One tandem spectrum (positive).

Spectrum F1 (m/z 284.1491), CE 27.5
284.149[100.0] "C14H22NO5+ (precursor)"; 154.049[11.4] "C7H8NO3+ loss of C7H14O2"; 133.086[11.8] "C6H13O3+ loss of C8H9NO2"; 130.050[53.4] "C5H8NO3+ loss of C9H14O2"; 102.055[9.7] "C4H8NO2+ loss of C10H14O3"; 89.060[16.0] "C4H9O2+ loss of C10H13NO3"; 85.028[10.8] "C4H5O2+ loss of C10H17NO3"; 83.085[11.7] "C6H11+"; 73.028[12.9] "C3H5O2+"; 55.055[13.5] "C4H7+"
Identity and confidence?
Best ion formula, uncertain: C14H22NO5+.
